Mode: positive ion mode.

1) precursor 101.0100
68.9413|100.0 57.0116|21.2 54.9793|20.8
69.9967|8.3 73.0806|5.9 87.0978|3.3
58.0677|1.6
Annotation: Likely inorganic or metal-containing ion. This scan alone may not settle the call. It comes off at 1.6 min.

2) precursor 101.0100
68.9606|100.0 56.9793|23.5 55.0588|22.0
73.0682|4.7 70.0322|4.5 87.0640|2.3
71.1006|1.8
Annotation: Likely inorganic or metal-containing ion. This scan alone may not settle the call. It comes off at 1.5 min.

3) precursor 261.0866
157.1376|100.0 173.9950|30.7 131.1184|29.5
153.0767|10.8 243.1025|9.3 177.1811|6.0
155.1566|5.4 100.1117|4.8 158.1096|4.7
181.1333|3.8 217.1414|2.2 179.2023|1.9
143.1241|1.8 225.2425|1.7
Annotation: Ion formula C8H18N2NaO4S+; adduct and structure open. This scan alone may not settle the call. Much of the strong signal is not assigned to this ion. It comes off at 1.8 min.

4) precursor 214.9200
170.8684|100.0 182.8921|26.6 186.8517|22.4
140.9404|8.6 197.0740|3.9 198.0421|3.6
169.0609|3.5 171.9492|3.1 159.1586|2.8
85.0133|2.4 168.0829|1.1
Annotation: Likely inorganic or metal-containing ion. It comes off at 1.6 min.

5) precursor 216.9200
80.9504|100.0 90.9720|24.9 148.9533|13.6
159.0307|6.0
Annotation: Likely inorganic or metal-containing ion. It comes off at 1.7 min.

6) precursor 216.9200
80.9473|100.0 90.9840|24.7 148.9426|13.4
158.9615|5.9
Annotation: Likely inorganic or metal-containing ion. This scan alone may not settle the call. It comes off at 1.7 min.

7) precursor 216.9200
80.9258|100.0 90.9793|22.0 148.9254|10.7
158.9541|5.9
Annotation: Likely inorganic or metal-containing ion. This scan alone may not settle the call. It comes off at 1.7 min.

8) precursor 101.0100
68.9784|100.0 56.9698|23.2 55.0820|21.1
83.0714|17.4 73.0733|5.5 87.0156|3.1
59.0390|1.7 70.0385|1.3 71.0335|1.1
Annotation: Likely inorganic or metal-containing ion. This scan alone may not settle the call. It comes off at 1.5 min.

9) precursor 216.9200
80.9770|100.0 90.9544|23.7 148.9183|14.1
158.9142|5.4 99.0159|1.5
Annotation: Likely inorganic or metal-containing ion. It comes off at 1.8 min.

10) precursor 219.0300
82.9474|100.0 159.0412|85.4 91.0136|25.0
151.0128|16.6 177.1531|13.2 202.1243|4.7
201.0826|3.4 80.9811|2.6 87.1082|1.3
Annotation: Likely inorganic or metal-containing ion. This scan alone may not settle the call. It comes off at 1.8 min.

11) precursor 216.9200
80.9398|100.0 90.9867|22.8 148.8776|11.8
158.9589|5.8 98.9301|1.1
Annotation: Likely inorganic or metal-containing ion. This scan alone may not settle the call. It comes off at 1.8 min.

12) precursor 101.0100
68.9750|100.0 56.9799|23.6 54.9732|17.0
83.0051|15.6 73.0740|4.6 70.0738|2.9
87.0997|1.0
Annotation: Likely inorganic or metal-containing ion. It comes off at 1.5 min.

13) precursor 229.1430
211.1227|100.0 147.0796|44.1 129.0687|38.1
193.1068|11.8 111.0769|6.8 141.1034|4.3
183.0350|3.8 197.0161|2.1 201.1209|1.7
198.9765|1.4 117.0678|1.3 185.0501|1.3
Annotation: Tentative composition C12H21O4+. This scan alone may not settle the call. Much of the strong signal is not assigned to this ion. It comes off at 1.4 min.

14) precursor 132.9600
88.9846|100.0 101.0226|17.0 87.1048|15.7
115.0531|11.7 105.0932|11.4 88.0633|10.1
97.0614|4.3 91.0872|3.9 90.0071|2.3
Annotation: Likely inorganic or metal-containing ion. This scan alone may not settle the call. It comes off at 1.4 min.

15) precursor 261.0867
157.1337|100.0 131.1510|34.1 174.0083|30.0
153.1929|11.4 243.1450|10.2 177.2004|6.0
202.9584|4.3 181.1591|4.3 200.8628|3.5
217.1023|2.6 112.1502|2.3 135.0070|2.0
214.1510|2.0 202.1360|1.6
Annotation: Likely 4-(2-Hydroxyethyl)-1-piperazineethanesulfonic acid, O=S(=O)(O)CCN1CCN(CCO)CC1 (C8H18N2O4S, [M+Na]+). This scan alone may not settle the call. It comes off at 1.8 min.
Structure candidates for C8H18N2O4S [M+Na]+, most likely first: 4-(2-Hydroxyethyl)-1-piperazineethanesulfonic acid, O=S(=O)(O)CCN1CCN(CCO)CC1: 0.86; something else: 0.14
Annotated peaks: 157.1337 = C8H17N2O+

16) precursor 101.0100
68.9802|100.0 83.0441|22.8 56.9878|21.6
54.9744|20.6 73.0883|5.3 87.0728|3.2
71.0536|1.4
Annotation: Likely inorganic or metal-containing ion. This scan alone may not settle the call. It comes off at 1.5 min.

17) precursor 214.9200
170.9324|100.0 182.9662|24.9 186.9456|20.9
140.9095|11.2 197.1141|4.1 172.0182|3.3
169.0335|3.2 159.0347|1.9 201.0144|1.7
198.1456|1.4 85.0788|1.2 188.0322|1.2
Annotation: Likely inorganic or metal-containing ion. It comes off at 1.6 min.

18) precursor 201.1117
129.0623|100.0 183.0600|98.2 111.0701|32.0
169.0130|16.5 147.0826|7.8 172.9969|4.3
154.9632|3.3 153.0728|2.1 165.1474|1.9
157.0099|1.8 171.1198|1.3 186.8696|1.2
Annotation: Tentative composition C10H17O4+. This scan alone may not settle the call. Much of the strong signal is not assigned to this ion. It comes off at 1.4 min.

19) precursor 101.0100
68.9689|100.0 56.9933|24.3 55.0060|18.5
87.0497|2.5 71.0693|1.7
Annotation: Likely inorganic or metal-containing ion. This scan alone may not settle the call. It comes off at 1.5 min.

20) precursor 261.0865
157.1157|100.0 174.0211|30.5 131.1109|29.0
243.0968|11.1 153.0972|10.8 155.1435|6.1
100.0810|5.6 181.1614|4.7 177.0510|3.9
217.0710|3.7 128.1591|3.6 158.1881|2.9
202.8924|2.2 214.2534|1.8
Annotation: Ion formula C8H18N2NaO4S+; adduct and structure open. This scan alone may not settle the call. It comes off at 1.8 min.

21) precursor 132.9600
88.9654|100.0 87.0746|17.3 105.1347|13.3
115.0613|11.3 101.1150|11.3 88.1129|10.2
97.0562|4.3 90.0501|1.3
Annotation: Likely inorganic or metal-containing ion. This scan alone may not settle the call. It comes off at 1.4 min.

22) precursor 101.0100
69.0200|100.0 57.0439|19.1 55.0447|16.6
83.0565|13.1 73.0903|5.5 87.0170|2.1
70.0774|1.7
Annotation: Likely inorganic or metal-containing ion. This scan alone may not settle the call. It comes off at 1.5 min.

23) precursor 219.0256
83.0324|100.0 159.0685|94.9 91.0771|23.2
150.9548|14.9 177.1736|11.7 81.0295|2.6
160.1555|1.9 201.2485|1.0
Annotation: Likely inorganic or metal-containing ion. This scan alone may not settle the call. It comes off at 1.8 min.

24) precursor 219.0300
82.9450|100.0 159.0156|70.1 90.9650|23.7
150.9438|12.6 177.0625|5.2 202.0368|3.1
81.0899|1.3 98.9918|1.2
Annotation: Likely inorganic or metal-containing ion. It comes off at 1.8 min.

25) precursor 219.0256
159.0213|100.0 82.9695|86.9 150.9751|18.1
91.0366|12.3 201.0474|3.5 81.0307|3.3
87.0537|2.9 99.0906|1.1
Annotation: Likely inorganic or metal-containing ion. This scan alone may not settle the call. It comes off at 1.8 min.

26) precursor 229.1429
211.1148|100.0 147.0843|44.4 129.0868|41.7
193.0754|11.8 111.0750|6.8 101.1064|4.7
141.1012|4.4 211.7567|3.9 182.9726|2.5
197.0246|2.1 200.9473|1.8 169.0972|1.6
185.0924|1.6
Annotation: Tentative composition C12H21O4+. This scan alone may not settle the call. Much of the strong signal is not assigned to this ion. It comes off at 1.4 min.

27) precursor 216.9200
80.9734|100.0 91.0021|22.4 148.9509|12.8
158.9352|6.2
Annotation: Likely inorganic or metal-containing ion. It comes off at 1.7 min.

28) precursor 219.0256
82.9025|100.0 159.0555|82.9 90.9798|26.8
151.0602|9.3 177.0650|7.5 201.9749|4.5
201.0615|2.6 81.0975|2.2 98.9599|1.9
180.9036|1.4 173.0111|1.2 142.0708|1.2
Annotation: Likely inorganic or metal-containing ion. This scan alone may not settle the call. It comes off at 1.8 min.

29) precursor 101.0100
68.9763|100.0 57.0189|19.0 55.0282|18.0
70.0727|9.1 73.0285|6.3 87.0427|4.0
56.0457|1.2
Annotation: Likely inorganic or metal-containing ion. This scan alone may not settle the call. It comes off at 1.6 min.

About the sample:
Sample origin: Homo sapiens
Mass spectrometer: LTQ Orbitrap Velos (Thermo Scientific)
Study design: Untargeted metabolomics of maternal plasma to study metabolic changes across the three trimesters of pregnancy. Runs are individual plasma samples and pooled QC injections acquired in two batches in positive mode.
Material: maternal plasma
Dataset: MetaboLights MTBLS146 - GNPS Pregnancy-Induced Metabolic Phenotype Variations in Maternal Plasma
